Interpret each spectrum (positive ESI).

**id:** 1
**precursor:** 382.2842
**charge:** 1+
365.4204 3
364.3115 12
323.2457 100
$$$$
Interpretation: Best ion formula, uncertain: C24H36N3O+. A better scan would help confirm this. Retention time: 11.4 min.
Assigned peaks: m/z 323.2457 C22H31N2+ (C2H5NO lost)

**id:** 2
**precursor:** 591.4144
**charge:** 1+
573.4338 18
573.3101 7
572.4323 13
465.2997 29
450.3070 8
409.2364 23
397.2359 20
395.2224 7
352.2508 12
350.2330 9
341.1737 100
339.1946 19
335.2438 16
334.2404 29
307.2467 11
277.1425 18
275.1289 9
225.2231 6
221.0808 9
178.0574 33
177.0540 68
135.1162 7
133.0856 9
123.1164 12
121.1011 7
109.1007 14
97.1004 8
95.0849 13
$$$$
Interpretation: By mass alone: 135.1162 C10H15+, 133.0856 C6H13O3+, 123.1164 C9H15+, 121.1011 C9H13+, 109.1007 C8H13+, 97.1004 C7H13+, 95.0849 C7H11+. Retention time: 11.4 min.

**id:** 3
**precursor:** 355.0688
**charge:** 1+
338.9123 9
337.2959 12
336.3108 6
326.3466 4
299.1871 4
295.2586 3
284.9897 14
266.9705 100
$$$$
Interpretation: Likely inorganic or metal-containing ion. A better scan would help confirm this. Retention time: 11.4 min.

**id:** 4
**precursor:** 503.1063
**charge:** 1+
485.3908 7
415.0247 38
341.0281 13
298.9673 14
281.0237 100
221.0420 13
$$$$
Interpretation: Likely siloxane background ion. A better scan would help confirm this. Retention time: 11.5 min.

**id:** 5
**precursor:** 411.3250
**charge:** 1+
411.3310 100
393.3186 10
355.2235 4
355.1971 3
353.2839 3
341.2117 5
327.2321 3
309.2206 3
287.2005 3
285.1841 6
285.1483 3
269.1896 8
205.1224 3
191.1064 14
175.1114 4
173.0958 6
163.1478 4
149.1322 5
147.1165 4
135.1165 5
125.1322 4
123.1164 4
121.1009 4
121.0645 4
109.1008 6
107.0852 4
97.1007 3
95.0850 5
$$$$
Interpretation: By mass alone: 163.1478 C12H19+, 149.1322 C11H17+, 147.1165 C11H15+, 135.1165 C10H15+, 125.1322 C9H17+, 123.1164 C9H15+, 121.1009 C9H13+, 121.0645 C8H9O+, 109.1008 C8H13+, 107.0852 C8H11+, 97.1007 C7H13+, 95.0850 C7H11+. Retention time: 11.6 min.

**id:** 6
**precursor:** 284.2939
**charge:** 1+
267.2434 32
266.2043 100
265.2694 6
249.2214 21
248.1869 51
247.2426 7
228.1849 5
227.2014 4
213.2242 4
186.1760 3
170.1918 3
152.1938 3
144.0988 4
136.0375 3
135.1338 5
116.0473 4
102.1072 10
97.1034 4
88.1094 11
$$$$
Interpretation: Best ion formula, uncertain: C18H38NO+. Much of the strong signal is not assigned to this ion. Retention time: 11.6 min.

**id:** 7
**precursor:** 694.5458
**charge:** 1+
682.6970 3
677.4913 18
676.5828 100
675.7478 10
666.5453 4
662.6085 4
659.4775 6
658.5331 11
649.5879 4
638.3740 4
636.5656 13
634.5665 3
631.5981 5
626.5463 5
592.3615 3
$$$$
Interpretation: Likely inorganic or metal-containing ion. Retention time: 11.6 min.

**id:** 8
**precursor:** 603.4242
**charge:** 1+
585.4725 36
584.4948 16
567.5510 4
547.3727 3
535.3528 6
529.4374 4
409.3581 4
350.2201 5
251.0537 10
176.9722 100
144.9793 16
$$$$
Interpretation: Best ion formula, uncertain: C36H59O7+. A better scan would help confirm this. Much of the strong signal is not assigned to this ion. Retention time: 11.6 min.

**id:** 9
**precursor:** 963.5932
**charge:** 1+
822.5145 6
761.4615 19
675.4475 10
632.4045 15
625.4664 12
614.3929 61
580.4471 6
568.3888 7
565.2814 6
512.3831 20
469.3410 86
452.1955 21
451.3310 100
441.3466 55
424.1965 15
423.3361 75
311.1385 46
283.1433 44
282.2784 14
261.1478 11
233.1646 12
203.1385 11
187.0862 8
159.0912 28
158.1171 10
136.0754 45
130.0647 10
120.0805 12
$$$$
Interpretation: By mass alone: 159.0912 C10H11N2+, 158.1171 C8H16NO2+, 136.0754 C8H10NO+, 130.0647 C9H8N+, 120.0805 C8H10N+. Retention time: 11.6 min.

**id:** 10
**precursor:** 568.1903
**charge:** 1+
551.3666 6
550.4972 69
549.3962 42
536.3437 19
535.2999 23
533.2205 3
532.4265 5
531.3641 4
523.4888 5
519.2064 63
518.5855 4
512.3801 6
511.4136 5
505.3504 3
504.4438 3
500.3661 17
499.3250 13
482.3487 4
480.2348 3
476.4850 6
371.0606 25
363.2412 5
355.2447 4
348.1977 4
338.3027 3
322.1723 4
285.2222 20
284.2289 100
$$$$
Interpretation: Likely siloxane background ion. A better scan would help confirm this. Retention time: 11.7 min.

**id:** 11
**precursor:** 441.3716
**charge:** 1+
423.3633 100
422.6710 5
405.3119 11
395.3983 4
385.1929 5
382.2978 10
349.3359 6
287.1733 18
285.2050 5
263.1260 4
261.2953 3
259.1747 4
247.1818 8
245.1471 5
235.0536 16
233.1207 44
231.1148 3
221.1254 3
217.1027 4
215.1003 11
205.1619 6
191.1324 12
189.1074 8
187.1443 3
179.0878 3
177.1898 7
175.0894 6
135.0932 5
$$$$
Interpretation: Best ion formula, uncertain: C30H49O2+. Retention time: 11.7 min.

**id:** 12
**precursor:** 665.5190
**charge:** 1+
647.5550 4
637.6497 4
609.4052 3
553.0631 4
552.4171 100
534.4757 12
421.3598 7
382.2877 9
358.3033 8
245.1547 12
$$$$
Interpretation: Likely formula C37H68N4O6 ([M+H]+, ion C37H69N4O6+). Likely class: Peptidomimetics. A better scan would help confirm this. Retention time: 11.7 min.
Assigned peaks: m/z 534.4757 C36H60N3+; m/z 552.4171 C34H54N3O3+

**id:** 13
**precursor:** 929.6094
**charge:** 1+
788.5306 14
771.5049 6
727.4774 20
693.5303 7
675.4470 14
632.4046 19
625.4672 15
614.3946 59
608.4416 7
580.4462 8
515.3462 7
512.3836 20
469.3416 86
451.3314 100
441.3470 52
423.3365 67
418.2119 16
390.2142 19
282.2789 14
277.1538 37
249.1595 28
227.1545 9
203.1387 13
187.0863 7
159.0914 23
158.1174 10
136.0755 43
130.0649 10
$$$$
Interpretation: By mass alone: 159.0914 C10H11N2+, 158.1174 C8H16NO2+, 136.0755 C8H10NO+, 130.0649 C9H8N+. Retention time: 11.7 min.

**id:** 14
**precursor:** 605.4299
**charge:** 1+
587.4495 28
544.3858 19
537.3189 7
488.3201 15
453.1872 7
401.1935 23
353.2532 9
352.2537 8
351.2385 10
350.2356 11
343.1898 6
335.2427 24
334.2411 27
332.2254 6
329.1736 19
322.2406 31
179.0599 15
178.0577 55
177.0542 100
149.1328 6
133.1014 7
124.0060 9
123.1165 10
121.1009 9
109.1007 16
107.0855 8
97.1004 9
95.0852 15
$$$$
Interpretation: By mass alone: 149.1328 C11H17+, 133.1014 C10H13+, 123.1165 C9H15+, 121.1009 C9H13+, 109.1007 C8H13+, 107.0855 C8H11+, 97.1004 C7H13+, 95.0852 C7H11+. Retention time: 11.8 min.

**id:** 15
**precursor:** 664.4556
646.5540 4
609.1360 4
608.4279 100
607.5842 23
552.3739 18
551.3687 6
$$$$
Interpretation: Best ion formula, uncertain: C42H64O4P+. What was isolated is the M+1 isotope of that ion. Retention time: 11.8 min.

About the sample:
Source given for the study: soil microbial community
Acquired on: LTQ Orbitrap Velos Pro
Study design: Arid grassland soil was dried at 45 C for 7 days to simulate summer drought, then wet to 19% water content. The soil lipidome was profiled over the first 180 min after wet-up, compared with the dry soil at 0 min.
This injection: material: arid grassland soil; method: LC-MS/MS positive mode, reversed-phase lipidomics; time: 0 min after wet-up; treatment: dry soil, no rewetting
Study: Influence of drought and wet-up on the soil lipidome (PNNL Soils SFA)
Keywords: soil lipidomics, drought, wet-up
